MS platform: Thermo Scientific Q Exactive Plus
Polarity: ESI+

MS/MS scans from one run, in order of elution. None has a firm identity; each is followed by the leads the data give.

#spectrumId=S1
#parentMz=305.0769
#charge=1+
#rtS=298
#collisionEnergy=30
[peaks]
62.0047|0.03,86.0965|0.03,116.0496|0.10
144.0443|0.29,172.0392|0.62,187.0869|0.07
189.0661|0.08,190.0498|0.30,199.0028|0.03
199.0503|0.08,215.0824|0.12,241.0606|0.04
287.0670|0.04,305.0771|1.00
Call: [M+H]+ of C14H12N2O6; a weak lead is 2-(2-oxo-1,2-dihydroquinoline-4-carboxamido)succinic acid, O=C(O)CC(NC(=O)c1cc(O)nc2ccccc12)C(=O)O or something close to it. Class: Carboxylic acids and derivatives.
Peak assignments: 116.0496 C8H6N+; 144.0443 C9H6NO+; 172.0392 C10H6NO2+; 187.0869 C11H11N2O+; 189.0661 C10H9N2O2+; 190.0498 C10H8NO3+; 199.0503 C11H7N2O2+; 215.0824 C12H11N2O2+; 241.0606 C13H9N2O3+; 287.0670 C14H11N2O5+; 305.0771 precursor
Possible structures for C14H12N2O6 [M+H]+ (probability): 2-(2-oxo-1,2-dihydroquinoline-4-carboxamido)succinic acid, O=C(O)CC(NC(=O)c1cc(O)nc2ccccc12)C(=O)O: 30%; none of these: 70%

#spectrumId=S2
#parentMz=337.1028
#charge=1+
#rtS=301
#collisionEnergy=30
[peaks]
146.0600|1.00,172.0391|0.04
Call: Ranked ion formulas (unconfirmed): C15H17N2O7+ 0.87. Top candidate: [M+H]+ of C15H16N2O7. Assuming C15H17N2O7+: main product ions: 172.0391 C10H6NO2+, 146.0600 C9H8NO+.

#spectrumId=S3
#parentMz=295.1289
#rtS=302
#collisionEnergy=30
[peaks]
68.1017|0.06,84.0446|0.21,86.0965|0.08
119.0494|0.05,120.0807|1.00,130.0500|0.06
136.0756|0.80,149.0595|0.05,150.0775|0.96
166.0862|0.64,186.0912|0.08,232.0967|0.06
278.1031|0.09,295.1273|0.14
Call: [M+H]+ of C14H18N2O5, probably Glutamylphenylalanine, NC(CCC(=O)NC(Cc1ccccc1)C(=O)O)C(=O)O. The spectrum may be mixed.
Peak assignments: 84.0446 C4H6NO+; 86.0965 C5H12N+; 119.0494 C8H7O+; 120.0807 C8H10N+ phenylalanine immonium; 130.0500 C5H8NO3+ (piece *C(=O)CCC(N)C(=O)O); 136.0756 C8H10NO+; 149.0595 C9H9O2+ (piece *C(Cc1ccccc1)C(=O)O); 166.0862 C9H12NO2+ (piece *NC(Cc1ccccc1)C(=O)O); 186.0912 C12H12NO+; 232.0967 C13H14NO3+; 278.1031 C14H16NO5+; 295.1273 precursor
Possible structures for C14H18N2O5 [M+H]+ (probability): Glutamylphenylalanine, NC(CCC(=O)NC(Cc1ccccc1)C(=O)O)C(=O)O: 76%; none of these: 24%

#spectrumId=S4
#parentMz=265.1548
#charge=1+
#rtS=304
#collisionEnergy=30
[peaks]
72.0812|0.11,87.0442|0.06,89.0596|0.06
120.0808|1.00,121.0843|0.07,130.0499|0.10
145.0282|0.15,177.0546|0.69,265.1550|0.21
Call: [M+H]+ of C14H20N2O3; probably Phenylalanylvaline, CC(C)C(NC(=O)C(N)Cc1ccccc1)C(=O)O or a near isomer.
Peak assignments: 72.0812 C4H10N+; 87.0442 C4H7O2+; 120.0808 C8H10N+; 130.0499 C5H8NO3+; 145.0282 C9H5O2+; 177.0546 C10H9O3+; 265.1550 precursor
Possible structures for C14H20N2O3 [M+H]+ (probability): Phenylalanylvaline, CC(C)C(NC(=O)C(N)Cc1ccccc1)C(=O)O: 50%; none of these: 50%

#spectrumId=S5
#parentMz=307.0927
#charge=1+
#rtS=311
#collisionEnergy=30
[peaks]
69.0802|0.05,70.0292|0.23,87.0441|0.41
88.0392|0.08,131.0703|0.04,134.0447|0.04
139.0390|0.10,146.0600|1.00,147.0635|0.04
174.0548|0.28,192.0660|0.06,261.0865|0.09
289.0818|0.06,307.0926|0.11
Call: [M+H]+ of C14H14N2O6; best candidate, uncertain: 2-oxindole-3-acetyl-aspartic acid, O=C(O)CC(NC(=O)CC1C(=O)Nc2ccccc21)C(=O)O. Class: Carboxylic acids and derivatives.
Peak assignments: 70.0292 C3H4NO+; 87.0441 C4H7O2+; 88.0392 C3H6NO2+; 131.0703 C6H11O3+; 134.0447 C4H8NO4+; 139.0390 C7H7O3+; 146.0600 C9H8NO+; 174.0548 C10H8NO2+; 192.0660 C10H10NO3+; 261.0865 C13H13N2O4+; 289.0818 C14H13N2O5+; 307.0926 precursor
Possible structures for C14H14N2O6 [M+H]+ (probability): 2-oxindole-3-acetyl-aspartic acid, O=C(O)CC(NC(=O)CC1C(=O)Nc2ccccc21)C(=O)O: 65%; none of these: 35%

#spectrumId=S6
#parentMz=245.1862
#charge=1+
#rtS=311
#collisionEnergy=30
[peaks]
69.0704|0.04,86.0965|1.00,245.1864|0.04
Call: [M+H]+ of C12H24N2O3; a weak lead is H-Leu-Ile-OH, CCC(C)C(NC(=O)C(N)CC(C)C)C(=O)O or something close to it. Class: Carboxylic acids and derivatives.
Peak assignments: 69.0704 C5H9+; 86.0965 C5H12N+; 245.1864 precursor
Possible structures for C12H24N2O3 [M+H]+ (probability): Isoleucylisoleucine, CCC(C)C(N)C(=O)NC(C(=O)O)C(C)CC: 6%; Leucylleucine, CC(C)CC(N)C(=O)NC(CC(C)C)C(=O)O: 5%; H-Leu-Ile-OH, CCC(C)C(NC(=O)C(N)CC(C)C)C(=O)O: 5%; H-Ile-Leu-OH, CCC(C)C(N)C(=O)NC(CC(C)C)C(=O)O: 4%; none of these: 80%

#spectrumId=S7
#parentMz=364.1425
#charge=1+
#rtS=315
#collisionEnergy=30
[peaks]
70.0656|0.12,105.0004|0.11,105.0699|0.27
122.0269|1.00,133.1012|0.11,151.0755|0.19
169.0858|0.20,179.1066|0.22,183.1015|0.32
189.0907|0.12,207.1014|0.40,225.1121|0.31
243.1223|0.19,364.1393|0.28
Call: Ranked ion formulas (unconfirmed): C15H26NO7S+ 0.90. Assuming C15H26NO7S+: peaks explained: 243.1223 C12H19O5+, 225.1121 C12H17O4+, 207.1014 C12H15O3+, 189.0907 C12H13O2+, 183.1015 C10H15O3+, 179.1066 C11H15O2+, 169.0858 C9H13O3+, 151.0755 C9H11O2+, 122.0269 C3H8NO2S+, 105.0699 C8H9+, 105.0004 C3H5O2S+, 70.0656 C4H8N+.

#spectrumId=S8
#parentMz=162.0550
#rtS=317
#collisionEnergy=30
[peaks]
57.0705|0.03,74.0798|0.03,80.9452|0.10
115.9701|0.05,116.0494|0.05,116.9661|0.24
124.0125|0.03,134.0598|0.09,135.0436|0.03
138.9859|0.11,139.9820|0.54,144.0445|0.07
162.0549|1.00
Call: Ion formula C9H8NO2+; adduct and structure open. A better scan would help confirm this.
